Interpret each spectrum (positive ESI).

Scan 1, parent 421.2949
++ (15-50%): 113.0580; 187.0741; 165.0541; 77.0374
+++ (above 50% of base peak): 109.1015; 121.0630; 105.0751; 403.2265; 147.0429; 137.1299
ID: Tentative composition C25H41O5+. This scan alone may not settle the call. Observed at 6.4 min.

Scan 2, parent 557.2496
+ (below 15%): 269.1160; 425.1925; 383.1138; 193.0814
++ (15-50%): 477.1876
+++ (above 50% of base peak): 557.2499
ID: Tentative composition C32H38NaO7+. Another ion of the same compound would help confirm this. Observed at 6.4 min.
Peak assignments: 383.1138 C21H19O7+; 425.1925 C23H30NaO6+; 477.1876 C26H30NaO7+ (loss of C6H8); 557.2499 precursor

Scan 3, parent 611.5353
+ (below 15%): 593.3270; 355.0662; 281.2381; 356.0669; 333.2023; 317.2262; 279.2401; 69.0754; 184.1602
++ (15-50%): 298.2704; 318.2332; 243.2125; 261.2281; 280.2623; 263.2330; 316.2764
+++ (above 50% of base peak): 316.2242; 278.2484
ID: Tentative composition C36H71N2O5+. Observed at 6.4 min.
Peak assignments: 243.2125 C18H27+; 263.2330 C13H31N2O3+; 278.2484 C18H32NO+; 280.2623 C18H34NO+; 316.2764 C22H36O+•; 318.2332 C24H30+•

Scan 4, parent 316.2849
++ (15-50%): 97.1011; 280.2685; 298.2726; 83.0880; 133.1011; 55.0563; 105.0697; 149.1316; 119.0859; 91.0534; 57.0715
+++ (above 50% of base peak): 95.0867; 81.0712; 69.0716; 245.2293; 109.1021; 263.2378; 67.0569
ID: The ion is C18H38NO3+. This scan alone may not settle the call. Observed at 6.4 min.

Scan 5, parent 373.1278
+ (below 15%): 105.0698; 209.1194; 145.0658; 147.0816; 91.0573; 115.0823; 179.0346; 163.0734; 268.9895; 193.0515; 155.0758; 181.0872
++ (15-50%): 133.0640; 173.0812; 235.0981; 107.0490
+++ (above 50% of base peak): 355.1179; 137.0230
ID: Losses from the precursor: H2O to 355.1179. Fragments with one fitting formula: 105.0698 C8H9+. Observed at 6.4 min.

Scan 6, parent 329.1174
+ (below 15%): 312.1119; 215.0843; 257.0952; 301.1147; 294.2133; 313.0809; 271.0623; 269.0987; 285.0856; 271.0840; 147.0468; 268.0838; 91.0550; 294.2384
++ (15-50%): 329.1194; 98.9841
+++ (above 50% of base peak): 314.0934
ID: Tentative composition C22H17O3+. Observed at 6.4 min.
Peak assignments: 91.0550 C7H7+; 257.0952 C19H13O+ (loss of C3H4O2); 314.0934 C21H14O3+•; 329.1194 precursor

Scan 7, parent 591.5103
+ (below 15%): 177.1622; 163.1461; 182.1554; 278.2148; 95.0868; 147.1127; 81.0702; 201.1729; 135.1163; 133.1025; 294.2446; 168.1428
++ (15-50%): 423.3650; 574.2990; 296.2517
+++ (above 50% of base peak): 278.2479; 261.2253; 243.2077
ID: Tentative composition C36H67N2O4+. Observed at 6.4 min.
Peak assignments: 81.0702 C6H9+; 135.1163 C10H15+; 147.1127 C6H15N2O2+; 182.1554 C11H20NO+; 243.2077 C13H27N2O2+; 278.2479 C18H32NO+; 294.2446 C18H32NO2+; 296.2517 C22H32+•

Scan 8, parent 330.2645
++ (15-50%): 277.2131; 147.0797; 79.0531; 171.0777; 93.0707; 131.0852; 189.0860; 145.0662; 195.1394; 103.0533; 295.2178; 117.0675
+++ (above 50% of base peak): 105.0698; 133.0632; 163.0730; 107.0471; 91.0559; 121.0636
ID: Fragments with one fitting formula: 105.0698 C8H9+, 93.0707 C7H9+. Observed at 6.4 min.

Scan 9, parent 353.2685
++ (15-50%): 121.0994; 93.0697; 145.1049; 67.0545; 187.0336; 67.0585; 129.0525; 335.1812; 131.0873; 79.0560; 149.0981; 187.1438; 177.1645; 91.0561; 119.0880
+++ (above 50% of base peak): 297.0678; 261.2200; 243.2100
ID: The ion is C21H37O4+. Observed at 6.4 min.

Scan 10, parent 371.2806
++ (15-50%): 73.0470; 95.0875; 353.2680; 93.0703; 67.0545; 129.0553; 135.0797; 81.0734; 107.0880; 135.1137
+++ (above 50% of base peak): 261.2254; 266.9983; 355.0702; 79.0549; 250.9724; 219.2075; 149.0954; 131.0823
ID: Tentative composition C21H39O5+. Some main peaks are unassigned, so the spectrum may be mixed. Observed at 6.4 min.

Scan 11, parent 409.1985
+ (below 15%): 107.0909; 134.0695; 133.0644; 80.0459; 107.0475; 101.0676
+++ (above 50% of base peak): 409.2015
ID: The ion is C23H30NaO5+. Another ion of the same compound would help confirm this. Observed at 6.4 min.
Peak assignments: 107.0475 C5H8NaO+; 133.0644 C9H9O+; 409.2015 precursor

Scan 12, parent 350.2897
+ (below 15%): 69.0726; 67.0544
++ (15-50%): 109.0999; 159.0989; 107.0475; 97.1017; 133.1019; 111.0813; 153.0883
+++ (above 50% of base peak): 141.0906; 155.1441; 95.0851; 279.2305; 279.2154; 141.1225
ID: Tentative composition C18H40NO5+. This scan alone may not settle the call. Observed at 6.4 min.
Peak assignments: 67.0544 C5H7+; 95.0851 C7H11+; 97.1017 C7H13+; 111.0813 C7H11O+; 133.1019 C10H13+; 141.0906 C8H13O2+; 155.1441 C10H19O+; 279.2154 C14H31O5+ (loss of C4H9N); 279.2305 C18H31O2+ (loss of H9NO3)
Chance of each structure for C18H36O5 [M+NH4]+: Isophloionolic acid, O=C(O)CCCCCCCC(O)C(O)CCCCCCCCO (0.28); 9,10,13-trihydroxystearic acid, CCCCCC(O)CCC(O)C(O)CCCCCCCC(=O)O (0.03); not listed (0.69)

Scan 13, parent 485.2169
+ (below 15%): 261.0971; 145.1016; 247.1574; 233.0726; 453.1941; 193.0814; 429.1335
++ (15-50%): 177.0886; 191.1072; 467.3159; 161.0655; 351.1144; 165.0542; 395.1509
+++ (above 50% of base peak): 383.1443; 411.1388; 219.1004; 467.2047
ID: Tentative composition C27H33O8+. This scan alone may not settle the call. Observed at 6.4 min.

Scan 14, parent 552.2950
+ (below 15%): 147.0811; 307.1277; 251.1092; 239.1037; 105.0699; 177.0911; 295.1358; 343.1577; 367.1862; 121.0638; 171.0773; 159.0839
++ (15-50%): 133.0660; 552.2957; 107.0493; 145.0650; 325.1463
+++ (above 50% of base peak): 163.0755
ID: Tentative composition C32H42NO7+. Observed at 6.4 min.
Peak assignments: 105.0699 C8H9+; 107.0493 C7H7O+; 133.0660 C9H9O+; 145.0650 C10H9O+; 147.0811 C10H11O+; 163.0755 C10H11O2+; 177.0911 C11H13O2+; 295.1358 C22H17N+•; 343.1577 C23H21NO2+•; 552.2957 precursor

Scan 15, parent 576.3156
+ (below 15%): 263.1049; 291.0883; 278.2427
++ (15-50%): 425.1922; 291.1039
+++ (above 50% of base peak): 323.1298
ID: Tentative composition C31H46NO9+. Some main peaks are unassigned, so the spectrum may be mixed. Observed at 6.4 min.

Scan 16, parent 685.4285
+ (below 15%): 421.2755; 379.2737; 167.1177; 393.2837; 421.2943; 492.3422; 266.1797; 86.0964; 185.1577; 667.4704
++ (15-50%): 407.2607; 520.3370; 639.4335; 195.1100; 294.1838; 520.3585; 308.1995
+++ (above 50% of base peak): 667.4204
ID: Losses from the precursor: H2O to 667.4204. Fragments with one fitting formula: 86.0964 C5H12N+. Observed at 6.5 min.

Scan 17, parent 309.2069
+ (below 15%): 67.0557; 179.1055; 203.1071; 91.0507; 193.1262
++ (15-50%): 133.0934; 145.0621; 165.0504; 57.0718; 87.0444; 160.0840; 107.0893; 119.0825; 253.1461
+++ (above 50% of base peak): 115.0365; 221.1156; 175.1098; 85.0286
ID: Tentative composition C18H29O4+. This spectrum alone may not be enough to confirm it. Some main peaks are unassigned, so the spectrum may be mixed. Observed at 6.5 min.

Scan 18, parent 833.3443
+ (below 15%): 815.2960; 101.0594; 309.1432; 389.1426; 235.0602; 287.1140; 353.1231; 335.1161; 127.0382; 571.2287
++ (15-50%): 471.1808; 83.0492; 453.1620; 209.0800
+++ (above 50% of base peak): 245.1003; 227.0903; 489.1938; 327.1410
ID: Tentative composition C38H57O20+. Observed at 6.5 min.

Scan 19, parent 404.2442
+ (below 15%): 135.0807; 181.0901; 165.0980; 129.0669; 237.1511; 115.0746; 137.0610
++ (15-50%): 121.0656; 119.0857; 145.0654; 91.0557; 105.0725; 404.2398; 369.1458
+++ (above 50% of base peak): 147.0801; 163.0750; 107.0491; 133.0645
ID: C23H34NO5+; most likely C23H33NO5 as [M+H]+. No structure assigned. Observed at 6.5 min.
Peak assignments: 107.0491 C7H7O+; 115.0746 C6H11O2+; 119.0857 C9H11+; 121.0656 C8H9O+; 133.0645 C9H9O+; 135.0807 C9H11O+; 145.0654 C10H9O+; 147.0801 C10H11O+; 163.0750 C10H11O2+; 237.1511 C17H19N+•; 404.2398 precursor

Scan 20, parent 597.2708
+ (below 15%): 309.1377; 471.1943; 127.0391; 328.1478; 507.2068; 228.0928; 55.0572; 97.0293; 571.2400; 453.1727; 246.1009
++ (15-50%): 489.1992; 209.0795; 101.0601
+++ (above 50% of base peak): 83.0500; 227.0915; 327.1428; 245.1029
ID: Fragments with one fitting formula: 97.0293 C5H5O2+, 83.0500 C5H7O+. Observed at 6.5 min.

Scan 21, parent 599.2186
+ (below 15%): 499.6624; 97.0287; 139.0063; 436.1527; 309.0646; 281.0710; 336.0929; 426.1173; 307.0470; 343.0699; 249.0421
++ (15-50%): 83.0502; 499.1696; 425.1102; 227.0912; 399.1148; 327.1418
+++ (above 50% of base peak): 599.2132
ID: Fragments with one fitting formula: 83.0502 C5H7O+. Observed at 6.5 min.

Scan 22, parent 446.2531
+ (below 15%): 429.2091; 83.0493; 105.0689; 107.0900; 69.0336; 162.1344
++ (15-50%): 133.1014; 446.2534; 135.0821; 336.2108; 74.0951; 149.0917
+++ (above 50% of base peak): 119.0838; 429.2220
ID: Fragments with one fitting formula: 149.0917 C5H13N2O3+, 133.1014 C10H13+. Observed at 6.5 min.

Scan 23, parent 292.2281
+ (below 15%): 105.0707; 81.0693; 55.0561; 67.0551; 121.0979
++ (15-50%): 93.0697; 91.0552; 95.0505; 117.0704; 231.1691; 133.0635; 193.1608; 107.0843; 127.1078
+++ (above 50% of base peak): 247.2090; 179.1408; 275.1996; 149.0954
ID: Fragments with one fitting formula: 117.0704 C9H9+, 105.0707 C8H9+, 93.0697 C7H9+, 91.0552 C7H7+, 81.0693 C6H9+, 67.0551 C5H7+. Often a marker: 91.0552 (benzyl or tropylium); isomers are possible. Observed at 6.5 min.

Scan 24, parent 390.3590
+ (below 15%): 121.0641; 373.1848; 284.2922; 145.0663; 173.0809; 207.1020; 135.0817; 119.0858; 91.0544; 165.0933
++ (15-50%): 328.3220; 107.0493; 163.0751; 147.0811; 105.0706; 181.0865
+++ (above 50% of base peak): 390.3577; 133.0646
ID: Tentative composition C22H48NO4+. Observed at 6.5 min.

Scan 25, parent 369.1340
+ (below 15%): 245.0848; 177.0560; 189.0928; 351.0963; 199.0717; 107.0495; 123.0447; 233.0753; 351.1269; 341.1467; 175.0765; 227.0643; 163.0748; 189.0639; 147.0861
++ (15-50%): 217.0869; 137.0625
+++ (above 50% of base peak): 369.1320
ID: Tentative composition C21H21O6+. This scan alone may not settle the call. Observed at 6.5 min.

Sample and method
Source given for the study: unidentified soil organisms
Mass spectrometer: TripleTOF 5600
Material: soil
Method: positive mode, TripleTOF 5600
Data set: Nitrogen deposition soil samples
